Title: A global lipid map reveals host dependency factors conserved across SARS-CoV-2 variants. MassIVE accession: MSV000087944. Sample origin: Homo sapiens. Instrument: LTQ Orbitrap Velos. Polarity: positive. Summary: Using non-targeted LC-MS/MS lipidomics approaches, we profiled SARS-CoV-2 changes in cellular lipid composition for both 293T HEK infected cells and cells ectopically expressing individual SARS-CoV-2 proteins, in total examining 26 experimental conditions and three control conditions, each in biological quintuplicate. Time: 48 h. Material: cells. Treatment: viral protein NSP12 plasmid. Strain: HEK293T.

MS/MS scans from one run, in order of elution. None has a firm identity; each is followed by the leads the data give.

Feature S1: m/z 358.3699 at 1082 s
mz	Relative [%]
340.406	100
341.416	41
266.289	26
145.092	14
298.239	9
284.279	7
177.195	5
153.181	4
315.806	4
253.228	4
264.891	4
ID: Tentative composition C22H48NO2+.

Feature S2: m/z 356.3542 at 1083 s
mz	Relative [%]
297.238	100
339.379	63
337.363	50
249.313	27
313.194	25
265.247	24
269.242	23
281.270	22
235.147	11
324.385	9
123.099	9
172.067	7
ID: Ion formula C22H46NO2+; adduct and structure open. Some main peaks are unassigned, so the spectrum may be mixed.

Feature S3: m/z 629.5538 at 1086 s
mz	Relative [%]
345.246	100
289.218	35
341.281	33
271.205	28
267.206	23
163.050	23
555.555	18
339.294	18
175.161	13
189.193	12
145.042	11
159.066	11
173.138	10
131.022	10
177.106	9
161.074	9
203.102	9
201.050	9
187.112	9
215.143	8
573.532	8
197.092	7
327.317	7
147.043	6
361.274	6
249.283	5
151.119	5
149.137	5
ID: Tentative composition C41H73O4+.

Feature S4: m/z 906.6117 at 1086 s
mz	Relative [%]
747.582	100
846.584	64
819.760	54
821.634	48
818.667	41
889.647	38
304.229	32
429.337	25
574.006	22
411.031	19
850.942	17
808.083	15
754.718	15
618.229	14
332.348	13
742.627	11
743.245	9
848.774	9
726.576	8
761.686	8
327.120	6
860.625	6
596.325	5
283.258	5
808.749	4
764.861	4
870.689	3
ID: Tentative composition C47H89NO13P+.

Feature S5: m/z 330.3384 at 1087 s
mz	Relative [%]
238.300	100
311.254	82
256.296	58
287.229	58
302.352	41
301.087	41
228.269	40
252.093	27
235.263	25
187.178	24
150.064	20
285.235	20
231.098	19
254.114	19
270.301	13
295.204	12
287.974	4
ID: Tentative composition C20H44NO2+. Some main peaks are unassigned, so the spectrum may be mixed.

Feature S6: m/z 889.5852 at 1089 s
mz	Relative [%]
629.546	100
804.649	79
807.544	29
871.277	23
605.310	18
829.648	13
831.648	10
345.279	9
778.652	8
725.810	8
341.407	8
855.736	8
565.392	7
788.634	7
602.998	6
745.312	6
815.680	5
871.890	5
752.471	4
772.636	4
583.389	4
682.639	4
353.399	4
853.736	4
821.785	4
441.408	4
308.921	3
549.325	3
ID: Likely the lipid PI 38:3 (C47H85O13P, [M+H]+).

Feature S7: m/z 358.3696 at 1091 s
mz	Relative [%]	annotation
340.360	100	C22H46NO+ loss of H2O
339.339	16
266.199	12
226.170	7
284.296	4
248.281	3
300.202	3
86.996	3
ID: Tentative composition C22H48NO2+. (p = 0.86)

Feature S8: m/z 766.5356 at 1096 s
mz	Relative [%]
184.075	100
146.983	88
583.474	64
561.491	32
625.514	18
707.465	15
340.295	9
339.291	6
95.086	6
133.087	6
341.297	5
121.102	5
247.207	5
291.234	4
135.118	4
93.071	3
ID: Small ions: 133.087 C6H13O3+, 95.086 C7H11+.

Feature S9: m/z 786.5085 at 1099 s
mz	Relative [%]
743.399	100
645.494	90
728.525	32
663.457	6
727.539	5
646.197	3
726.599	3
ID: Tentative composition C43H74NNaO8P+.

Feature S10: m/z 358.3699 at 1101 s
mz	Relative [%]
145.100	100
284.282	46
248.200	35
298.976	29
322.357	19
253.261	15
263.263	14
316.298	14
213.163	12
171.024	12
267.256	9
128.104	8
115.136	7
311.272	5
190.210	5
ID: Ion formula C22H48NO2+; adduct and structure open.

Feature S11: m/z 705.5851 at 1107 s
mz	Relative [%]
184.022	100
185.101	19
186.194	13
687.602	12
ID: Tentative composition C47H77O4+. A better scan would help confirm this. Some main peaks are unassigned, so the spectrum may be mixed.

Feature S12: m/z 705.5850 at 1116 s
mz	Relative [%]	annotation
184.089	100	C13H12O+•
185.085	33
186.066	17
687.631	13
ID: Tentative composition C47H77O4+.

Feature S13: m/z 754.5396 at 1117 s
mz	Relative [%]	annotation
695.540	100	C39H77NaO6P+ loss of CHNO2
696.230	44
571.581	30	C38H76NaO+
ID: Tentative composition C40H78NNaO8P+. (p = 0.57)

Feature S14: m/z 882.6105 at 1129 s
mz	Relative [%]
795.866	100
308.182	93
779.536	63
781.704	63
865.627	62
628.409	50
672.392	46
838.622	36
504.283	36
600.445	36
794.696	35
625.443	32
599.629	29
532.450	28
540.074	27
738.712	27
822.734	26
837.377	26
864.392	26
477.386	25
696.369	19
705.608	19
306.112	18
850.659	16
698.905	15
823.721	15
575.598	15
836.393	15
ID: Tentative composition C45H89NO13P+. This ion alone may not settle the call.

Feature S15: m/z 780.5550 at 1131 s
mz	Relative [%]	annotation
146.983	100	C2H5NaO4P+
597.489	66
575.507	44	C37H67O4+
721.482	18	C39H71NaO8P+ loss of C3H9N
780.556	6	C42H80NNaO8P+ precursor
439.225	4	C21H37NaO6P+
ID: Likely formula C42H80NO8P ([M+Na]+, ion C42H80NNaO8P+). (p = 0.83)

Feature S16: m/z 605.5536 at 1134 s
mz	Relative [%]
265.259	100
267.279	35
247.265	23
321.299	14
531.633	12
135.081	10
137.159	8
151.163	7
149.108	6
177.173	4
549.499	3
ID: Tentative composition C39H73O4+. Some main peaks are unassigned, so the spectrum may be mixed.

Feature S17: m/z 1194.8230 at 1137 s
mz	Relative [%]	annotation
563.232	100
731.420	67	C44H59O9+
675.357	61	C40H51O9+
619.295	55
219.176	44	C15H23O+
787.483	29	C48H67O9+
843.546	23	C52H75O9+
899.609	23	C56H83O9+
729.296	13	C41H45O12+
415.179	10	C23H27O7+
711.287	9
471.241	9	C27H35O7+
527.304	6
205.123	5	C13H17O2+
823.411	5
767.345	5
163.113	3
ID: Tentative composition C73H112NO12+. (p = 0.35)

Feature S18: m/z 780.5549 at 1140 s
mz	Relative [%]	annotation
597.489	100
146.983	80	C2H5NaO4P+
721.482	70	C39H71NaO8P+ loss of C3H9N
780.556	46	C42H80NNaO8P+ precursor
575.507	39	C37H67O4+
ID: Likely formula C42H80NO8P ([M+Na]+, ion C42H80NNaO8P+). (p = 0.83)

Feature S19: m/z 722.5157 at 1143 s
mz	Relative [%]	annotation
364.263	100	C18H39NO4P+
359.258	35
704.527	15
184.049	12
598.510	4
185.057	3
ID: Likely formula C41H72NO7P ([M+H]+, ion C41H73NO7P+). (p = 0.87)
